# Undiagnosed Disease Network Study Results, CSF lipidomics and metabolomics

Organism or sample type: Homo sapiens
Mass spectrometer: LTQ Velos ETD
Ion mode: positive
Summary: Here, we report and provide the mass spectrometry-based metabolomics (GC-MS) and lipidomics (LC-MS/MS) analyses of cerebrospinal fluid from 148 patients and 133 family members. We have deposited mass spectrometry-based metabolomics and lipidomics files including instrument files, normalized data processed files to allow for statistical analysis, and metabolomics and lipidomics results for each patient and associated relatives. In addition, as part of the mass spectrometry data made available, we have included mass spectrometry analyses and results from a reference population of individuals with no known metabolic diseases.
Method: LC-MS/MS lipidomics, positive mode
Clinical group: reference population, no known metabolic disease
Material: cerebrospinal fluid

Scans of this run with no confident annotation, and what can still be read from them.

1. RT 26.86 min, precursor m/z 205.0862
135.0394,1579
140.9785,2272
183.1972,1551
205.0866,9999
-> Ion formula probably C12H13O3+.

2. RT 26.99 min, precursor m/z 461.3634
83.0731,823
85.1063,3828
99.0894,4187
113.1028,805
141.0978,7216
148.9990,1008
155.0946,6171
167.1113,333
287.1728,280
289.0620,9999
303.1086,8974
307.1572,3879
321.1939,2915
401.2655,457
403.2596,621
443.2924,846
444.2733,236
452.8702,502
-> Ion formula probably C29H49O4+. Another ion of the same compound would help confirm this. Much of the strong signal is not assigned to this ion.

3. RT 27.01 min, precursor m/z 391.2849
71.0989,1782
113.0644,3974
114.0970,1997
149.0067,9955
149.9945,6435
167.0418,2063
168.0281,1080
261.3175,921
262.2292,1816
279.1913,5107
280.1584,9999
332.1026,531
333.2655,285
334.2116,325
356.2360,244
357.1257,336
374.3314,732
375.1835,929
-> Ion formula probably C24H39O4+. Much of the strong signal is not assigned to this ion.

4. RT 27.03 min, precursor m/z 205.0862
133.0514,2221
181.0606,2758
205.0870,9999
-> Ion formula probably C12H13O3+. This scan alone may not settle the call.

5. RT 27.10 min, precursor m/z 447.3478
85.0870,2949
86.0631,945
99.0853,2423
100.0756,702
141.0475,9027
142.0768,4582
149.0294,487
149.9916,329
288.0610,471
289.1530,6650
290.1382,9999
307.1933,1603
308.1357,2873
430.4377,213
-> Ion formula probably C28H47O4+. This scan alone may not settle the call. Much of the strong signal is not assigned to this ion.

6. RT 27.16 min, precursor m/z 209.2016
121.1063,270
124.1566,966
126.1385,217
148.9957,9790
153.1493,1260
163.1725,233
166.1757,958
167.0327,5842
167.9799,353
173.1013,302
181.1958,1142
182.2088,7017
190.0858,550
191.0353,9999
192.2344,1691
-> The ion is C13H25N2+. This scan alone may not settle the call. Much of the strong signal is not assigned to this ion.

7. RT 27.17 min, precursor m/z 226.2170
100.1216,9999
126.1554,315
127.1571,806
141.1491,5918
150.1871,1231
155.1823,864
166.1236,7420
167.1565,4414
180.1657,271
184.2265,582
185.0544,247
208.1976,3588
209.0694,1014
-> Ion formula probably C14H28NO+. This scan alone may not settle the call. Much of the strong signal is not assigned to this ion.

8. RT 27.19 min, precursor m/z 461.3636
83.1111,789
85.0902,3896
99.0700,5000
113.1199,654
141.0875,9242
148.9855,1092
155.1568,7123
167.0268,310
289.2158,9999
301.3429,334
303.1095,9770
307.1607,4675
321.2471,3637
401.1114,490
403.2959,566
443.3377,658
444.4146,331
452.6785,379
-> Ion formula probably C29H49O4+. Much of the strong signal is not assigned to this ion.

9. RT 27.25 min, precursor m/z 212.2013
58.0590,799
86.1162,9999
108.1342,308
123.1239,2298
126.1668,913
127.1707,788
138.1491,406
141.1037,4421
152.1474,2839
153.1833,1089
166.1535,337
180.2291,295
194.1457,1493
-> Ion formula probably C13H26NO+. Much of the strong signal is not assigned to this ion.

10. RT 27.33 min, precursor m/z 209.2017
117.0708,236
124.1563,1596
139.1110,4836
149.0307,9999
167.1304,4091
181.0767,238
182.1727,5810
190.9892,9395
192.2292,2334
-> Ion formula probably C13H25N2+. This scan alone may not settle the call. Much of the strong signal is not assigned to this ion.

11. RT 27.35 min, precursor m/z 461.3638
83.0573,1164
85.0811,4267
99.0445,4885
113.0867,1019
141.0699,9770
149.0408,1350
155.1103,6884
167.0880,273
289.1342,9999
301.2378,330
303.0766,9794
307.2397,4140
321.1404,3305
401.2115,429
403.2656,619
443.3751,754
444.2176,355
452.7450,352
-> By mass alone: 141.0699 C11H9+, 99.0445 C5H7O2+.

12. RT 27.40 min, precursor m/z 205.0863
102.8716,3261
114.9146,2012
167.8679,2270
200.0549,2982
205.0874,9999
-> Ion formula probably C12H13O3+.

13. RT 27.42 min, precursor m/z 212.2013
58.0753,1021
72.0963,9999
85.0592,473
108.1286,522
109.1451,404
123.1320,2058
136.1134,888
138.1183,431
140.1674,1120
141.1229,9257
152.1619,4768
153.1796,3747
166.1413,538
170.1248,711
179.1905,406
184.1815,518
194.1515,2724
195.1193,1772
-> Ion formula probably C13H26NO+. Much of the strong signal is not assigned to this ion.

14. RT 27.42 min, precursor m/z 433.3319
98.9843,4074
149.0238,9999 "C8H5O3+"
177.0273,705
205.7990,359
210.9513,843
414.9546,307
416.0504,1066
430.9586,344
-> Ion formula probably C27H45O4+. Confidence 0.58.
Ranked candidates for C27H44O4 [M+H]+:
  2-O-decyl 1-O-nonyl benzene-1,2-dicarboxylate, CCCCCCCCCCOC(=O)c1ccccc1C(=O)OCCCCCCCCC (16%)
  something else (84%)

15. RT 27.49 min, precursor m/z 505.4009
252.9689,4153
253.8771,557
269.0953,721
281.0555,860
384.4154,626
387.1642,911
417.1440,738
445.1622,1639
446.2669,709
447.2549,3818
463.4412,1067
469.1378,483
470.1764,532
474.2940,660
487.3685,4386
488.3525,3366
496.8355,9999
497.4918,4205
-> Ion formula probably C30H53N2O4+. This scan alone may not settle the call.

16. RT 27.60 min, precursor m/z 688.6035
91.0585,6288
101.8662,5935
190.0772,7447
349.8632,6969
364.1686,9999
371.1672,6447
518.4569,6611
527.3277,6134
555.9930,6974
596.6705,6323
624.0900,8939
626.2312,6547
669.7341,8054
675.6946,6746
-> Ion formula probably C47H78NO2+.

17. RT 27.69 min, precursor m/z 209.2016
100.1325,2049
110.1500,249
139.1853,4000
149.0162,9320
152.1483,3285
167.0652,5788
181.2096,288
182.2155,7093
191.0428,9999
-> The ion is C13H25N2+. This scan alone may not settle the call. Much of the strong signal is not assigned to this ion.

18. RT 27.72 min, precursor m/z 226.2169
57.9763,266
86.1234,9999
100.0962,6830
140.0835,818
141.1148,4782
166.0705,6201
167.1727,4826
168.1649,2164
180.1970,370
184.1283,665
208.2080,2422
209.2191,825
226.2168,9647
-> Ion formula probably C14H28NO+. This scan alone may not settle the call. Much of the strong signal is not assigned to this ion.

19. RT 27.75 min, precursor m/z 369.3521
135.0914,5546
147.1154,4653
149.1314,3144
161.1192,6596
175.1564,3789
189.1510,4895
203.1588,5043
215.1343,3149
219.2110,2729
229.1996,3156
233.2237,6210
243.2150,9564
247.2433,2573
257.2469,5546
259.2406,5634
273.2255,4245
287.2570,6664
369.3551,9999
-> By mass alone: 135.0914 C8H11N2+.

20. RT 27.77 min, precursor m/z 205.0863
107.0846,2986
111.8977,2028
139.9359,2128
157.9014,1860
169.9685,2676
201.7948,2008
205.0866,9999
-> Ion formula probably C12H13O3+. This scan alone may not settle the call.

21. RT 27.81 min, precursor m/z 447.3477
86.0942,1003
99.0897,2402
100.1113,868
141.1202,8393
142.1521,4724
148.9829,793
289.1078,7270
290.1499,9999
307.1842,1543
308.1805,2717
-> Ion formula probably C28H47O4+. This scan alone may not settle the call. Much of the strong signal is not assigned to this ion.

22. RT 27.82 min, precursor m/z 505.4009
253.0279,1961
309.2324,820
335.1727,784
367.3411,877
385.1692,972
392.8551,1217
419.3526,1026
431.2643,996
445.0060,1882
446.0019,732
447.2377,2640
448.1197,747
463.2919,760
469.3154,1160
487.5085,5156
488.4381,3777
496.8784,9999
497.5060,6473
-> Ion formula probably C30H53N2O4+. This scan alone may not settle the call. Much of the strong signal is not assigned to this ion.

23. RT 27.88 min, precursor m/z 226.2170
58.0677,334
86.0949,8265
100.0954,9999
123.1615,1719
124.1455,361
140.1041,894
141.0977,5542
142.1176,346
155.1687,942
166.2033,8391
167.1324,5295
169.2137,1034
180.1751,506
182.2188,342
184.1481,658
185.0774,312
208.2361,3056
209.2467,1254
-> Ion formula probably C14H28NO+. This scan alone may not settle the call. Much of the strong signal is not assigned to this ion.

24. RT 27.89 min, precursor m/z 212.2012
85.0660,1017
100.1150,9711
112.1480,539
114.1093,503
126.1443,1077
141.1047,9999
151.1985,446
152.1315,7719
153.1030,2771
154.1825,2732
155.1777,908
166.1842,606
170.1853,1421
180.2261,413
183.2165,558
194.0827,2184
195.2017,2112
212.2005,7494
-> Ion formula probably C13H26NO+. This scan alone may not settle the call. Much of the strong signal is not assigned to this ion.

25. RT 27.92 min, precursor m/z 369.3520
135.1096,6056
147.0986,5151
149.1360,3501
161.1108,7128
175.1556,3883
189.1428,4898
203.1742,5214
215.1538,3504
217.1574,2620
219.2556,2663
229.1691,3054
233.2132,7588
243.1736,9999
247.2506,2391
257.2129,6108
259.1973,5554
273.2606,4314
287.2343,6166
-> Ion formula probably C27H45+. This scan alone may not settle the call. Much of the strong signal is not assigned to this ion.
